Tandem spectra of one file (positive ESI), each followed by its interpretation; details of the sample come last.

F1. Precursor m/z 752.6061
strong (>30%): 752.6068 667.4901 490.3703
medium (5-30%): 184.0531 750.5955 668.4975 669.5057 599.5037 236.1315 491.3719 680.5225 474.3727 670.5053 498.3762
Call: Best ion formula, uncertain: C44H82NO8+. The call may need more than this one scan. It comes off at 5.6 min.

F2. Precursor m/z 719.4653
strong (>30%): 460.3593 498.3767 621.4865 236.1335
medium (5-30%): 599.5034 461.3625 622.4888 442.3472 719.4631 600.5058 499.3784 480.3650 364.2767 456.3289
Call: Neutral losses: H3PO4 to 621.4865. Best ion formula, uncertain: C39H69NaO8P+. This scan alone may not settle the call. It comes off at 6.3 min.

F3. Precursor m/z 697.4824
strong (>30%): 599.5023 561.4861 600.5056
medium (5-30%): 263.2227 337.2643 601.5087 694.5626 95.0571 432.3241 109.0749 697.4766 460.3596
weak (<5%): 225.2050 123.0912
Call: Neutral losses: H3PO4 to 599.5023. C39H70O8P+; most likely C39H69O8P as [M+H]+. No structure assigned. Likely class: Glycerophospholipids. Estimated probability 0.88. It comes off at 6.3 min.

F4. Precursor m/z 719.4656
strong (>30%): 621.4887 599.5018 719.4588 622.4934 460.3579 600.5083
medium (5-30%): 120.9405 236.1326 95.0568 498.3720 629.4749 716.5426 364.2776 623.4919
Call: Neutral losses: H3PO4 to 621.4887. Main product ions: 621.4887 C39H66NaO4+, 599.5018 C37H68NaO4+. Tentatively the lipid PA 36:4 (C39H69O8P, [M+Na]+). Estimated probability 0.52. It comes off at 5.4 min.

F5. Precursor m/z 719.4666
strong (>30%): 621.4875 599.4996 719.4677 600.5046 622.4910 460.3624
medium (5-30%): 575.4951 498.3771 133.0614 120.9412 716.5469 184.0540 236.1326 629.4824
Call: Neutral losses: H3PO4 to 621.4875. Tentatively the lipid PA 36:4 (C39H69O8P, [M+Na]+). Estimated probability 0.51. It comes off at 5.4 min.

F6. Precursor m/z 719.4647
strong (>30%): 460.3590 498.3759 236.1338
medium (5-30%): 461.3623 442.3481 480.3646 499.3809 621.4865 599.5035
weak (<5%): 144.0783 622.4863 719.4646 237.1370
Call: Best ion formula, uncertain: C39H69NaO8P+. This scan alone may not settle the call. It comes off at 6.6 min.

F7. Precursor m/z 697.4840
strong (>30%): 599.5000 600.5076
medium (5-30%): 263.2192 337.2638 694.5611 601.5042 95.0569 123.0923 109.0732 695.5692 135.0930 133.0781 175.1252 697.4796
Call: The ion is C39H70O8P+. It comes off at 5.2 min.

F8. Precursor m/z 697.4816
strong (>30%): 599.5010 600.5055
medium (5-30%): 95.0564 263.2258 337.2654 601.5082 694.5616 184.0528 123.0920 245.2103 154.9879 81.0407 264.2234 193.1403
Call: Neutral losses: H3PO4 to 599.5010. C39H70O8P+; most likely C39H69O8P as [M+H]+. No structure assigned. Likely class: Glycerophospholipids. Estimated probability 0.90. It comes off at 5.2 min.

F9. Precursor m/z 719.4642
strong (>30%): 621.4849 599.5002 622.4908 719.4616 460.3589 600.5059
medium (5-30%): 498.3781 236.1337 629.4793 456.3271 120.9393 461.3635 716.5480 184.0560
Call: Neutral losses: H3PO4 to 621.4849. Tentatively the lipid PA 36:4 (C39H69O8P, [M+Na]+). Estimated probability 0.52. It comes off at 5.5 min.

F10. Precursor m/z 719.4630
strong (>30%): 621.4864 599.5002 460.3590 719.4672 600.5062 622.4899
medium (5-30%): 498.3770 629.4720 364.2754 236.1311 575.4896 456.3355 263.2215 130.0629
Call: Neutral losses: H3PO4 to 621.4864. Assigned ions: 621.4864 C39H66NaO4+, 599.5002 C37H68NaO4+, 263.2215 C14H31O4+. Tentatively the lipid PA 36:4 (C39H69O8P, [M+Na]+). Estimated probability 0.52. It comes off at 5.4 min.

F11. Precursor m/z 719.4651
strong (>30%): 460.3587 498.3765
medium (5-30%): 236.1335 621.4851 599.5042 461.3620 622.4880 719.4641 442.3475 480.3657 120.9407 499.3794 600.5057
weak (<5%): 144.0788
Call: Neutral losses: H3PO4 to 621.4851. Best ion formula, uncertain: C39H69NaO8P+. This scan alone may not settle the call. It comes off at 6.3 min.

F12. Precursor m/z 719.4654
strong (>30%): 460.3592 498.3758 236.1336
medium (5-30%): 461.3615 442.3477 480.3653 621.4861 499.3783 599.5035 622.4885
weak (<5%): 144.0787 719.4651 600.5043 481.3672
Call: Neutral losses: H3PO4 to 621.4861. Best ion formula, uncertain: C39H69NaO8P+. This scan alone may not settle the call. It comes off at 6.5 min.

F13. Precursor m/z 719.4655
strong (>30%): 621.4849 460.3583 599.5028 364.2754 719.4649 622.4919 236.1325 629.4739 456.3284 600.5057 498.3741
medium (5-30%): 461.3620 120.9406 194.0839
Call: Neutral losses: H3PO4 to 621.4849. Tentatively the lipid PA 36:4 (C39H69O8P, [M+Na]+). It comes off at 5.9 min.

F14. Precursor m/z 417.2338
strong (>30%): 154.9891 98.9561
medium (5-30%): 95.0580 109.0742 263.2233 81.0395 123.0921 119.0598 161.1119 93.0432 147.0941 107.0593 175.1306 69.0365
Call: No confident formula. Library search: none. It comes off at 5.1 min.

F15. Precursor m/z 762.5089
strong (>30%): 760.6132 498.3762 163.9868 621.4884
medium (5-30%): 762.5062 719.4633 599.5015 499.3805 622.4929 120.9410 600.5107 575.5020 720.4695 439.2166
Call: Neutral losses: C2H8NO4P to 621.4884. Best ion formula, uncertain: C41H74NNaO8P+. Another ion of the same compound would help confirm this. It comes off at 5.3 min.

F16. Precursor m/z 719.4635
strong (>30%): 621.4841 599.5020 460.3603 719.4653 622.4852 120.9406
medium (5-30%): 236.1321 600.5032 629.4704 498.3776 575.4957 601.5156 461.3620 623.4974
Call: Neutral losses: H3PO4 to 621.4841. Fragments: 621.4841 C39H66NaO4+, 599.5020 C37H68NaO4+. Tentatively the lipid PA 36:4 (C39H69O8P, [M+Na]+). Estimated probability 0.53. It comes off at 5.5 min.

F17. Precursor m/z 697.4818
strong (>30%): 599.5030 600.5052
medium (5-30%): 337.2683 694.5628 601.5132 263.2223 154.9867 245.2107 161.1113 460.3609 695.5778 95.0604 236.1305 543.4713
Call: Neutral losses: H3PO4 to 599.5030. C39H70O8P+; most likely C39H69O8P as [M+H]+. No structure assigned. Likely class: Glycerophospholipids. Estimated probability 0.90. It comes off at 5.3 min.

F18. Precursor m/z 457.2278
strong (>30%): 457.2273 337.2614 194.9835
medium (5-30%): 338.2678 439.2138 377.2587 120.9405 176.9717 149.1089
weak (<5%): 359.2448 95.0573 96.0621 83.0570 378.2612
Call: Neutral losses: HPO3 to 377.2587. No confident formula. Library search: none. It comes off at 5.1 min.

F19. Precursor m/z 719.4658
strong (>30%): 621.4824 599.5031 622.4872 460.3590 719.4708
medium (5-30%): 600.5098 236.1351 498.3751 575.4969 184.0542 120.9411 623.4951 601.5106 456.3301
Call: Tentatively the lipid PA 36:4 (C39H69O8P, [M+Na]+). It comes off at 5.5 min.

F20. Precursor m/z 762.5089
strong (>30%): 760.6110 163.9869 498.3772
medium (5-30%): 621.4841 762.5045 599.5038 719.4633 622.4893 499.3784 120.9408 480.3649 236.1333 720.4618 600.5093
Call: Best ion formula, uncertain: C41H74NNaO8P+. Another ion of the same compound would help confirm this. It comes off at 5.3 min.

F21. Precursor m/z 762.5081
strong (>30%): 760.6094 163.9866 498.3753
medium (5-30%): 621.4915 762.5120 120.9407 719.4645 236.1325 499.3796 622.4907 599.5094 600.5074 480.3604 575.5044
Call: Best ion formula, uncertain: C41H74NNaO8P+. Another ion of the same compound would help confirm this. It comes off at 5.2 min.

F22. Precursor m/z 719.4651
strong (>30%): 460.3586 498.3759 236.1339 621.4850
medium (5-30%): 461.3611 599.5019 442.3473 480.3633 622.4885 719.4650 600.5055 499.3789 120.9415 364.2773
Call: Neutral losses: H3PO4 to 621.4850. Best ion formula, uncertain: C39H69NaO8P+. This scan alone may not settle the call. It comes off at 6.3 min.

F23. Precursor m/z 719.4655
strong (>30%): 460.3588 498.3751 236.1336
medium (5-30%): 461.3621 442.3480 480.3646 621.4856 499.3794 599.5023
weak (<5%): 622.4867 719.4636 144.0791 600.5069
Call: Neutral losses: H3PO4 to 621.4856. Best ion formula, uncertain: C39H69NaO8P+. This scan alone may not settle the call. It comes off at 6.5 min.

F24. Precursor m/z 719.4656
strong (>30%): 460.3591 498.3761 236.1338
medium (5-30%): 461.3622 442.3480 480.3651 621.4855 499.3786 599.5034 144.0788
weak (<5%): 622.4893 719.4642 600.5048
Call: Neutral losses: H3PO4 to 621.4855. Best ion formula, uncertain: C39H69NaO8P+. This scan alone may not settle the call. It comes off at 6.5 min.

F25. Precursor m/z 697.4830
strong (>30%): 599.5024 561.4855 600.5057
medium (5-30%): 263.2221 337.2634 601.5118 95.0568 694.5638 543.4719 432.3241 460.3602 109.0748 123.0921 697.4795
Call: Neutral losses: H3PO4 to 599.5024. Fragments: 599.5024 C39H67O4+, 561.4855 C36H65O4+, 263.2221 C14H31O4+. C39H70O8P+; most likely C39H69O8P as [M+H]+. No structure assigned. Estimated probability 0.89. It comes off at 6.3 min.

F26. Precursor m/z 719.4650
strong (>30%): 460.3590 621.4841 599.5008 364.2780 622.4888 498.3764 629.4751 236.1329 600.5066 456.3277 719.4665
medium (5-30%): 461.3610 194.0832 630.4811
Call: Neutral losses: H3PO4 to 621.4841. Best ion formula, uncertain: C39H69NaO8P+. It comes off at 5.9 min.

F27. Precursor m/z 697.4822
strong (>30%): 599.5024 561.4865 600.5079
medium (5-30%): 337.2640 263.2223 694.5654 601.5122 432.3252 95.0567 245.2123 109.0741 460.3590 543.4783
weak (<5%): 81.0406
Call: Neutral losses: H3PO4 to 599.5024. C39H70O8P+; most likely C39H69O8P as [M+H]+. No structure assigned. Estimated probability 0.89. It comes off at 6.3 min.

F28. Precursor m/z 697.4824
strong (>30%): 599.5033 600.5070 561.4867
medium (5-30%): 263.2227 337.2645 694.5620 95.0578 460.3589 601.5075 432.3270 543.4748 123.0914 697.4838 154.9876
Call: Neutral losses: H3PO4 to 599.5033. C39H70O8P+; most likely C39H69O8P as [M+H]+. No structure assigned. Likely class: Glycerophospholipids. Estimated probability 0.89. It comes off at 6.3 min.

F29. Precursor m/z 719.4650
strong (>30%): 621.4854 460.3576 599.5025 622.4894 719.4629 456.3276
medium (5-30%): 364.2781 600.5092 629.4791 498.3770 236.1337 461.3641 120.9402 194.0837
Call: Neutral losses: H3PO4 to 621.4854. Peaks explained: 621.4854 C39H66NaO4+, 599.5025 C37H68NaO4+. Tentatively the lipid PA 36:4 (C39H69O8P, [M+Na]+). It comes off at 5.8 min.

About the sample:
Source: Trametes hirsuta
Acquired on: impact HD
Sample metadata: setting: wild collected, mushroom festival, rural; extract: methanol; material: mushroom fruiting body tissue
Title: Mount Pisgah Mushrooms 2019 Samples
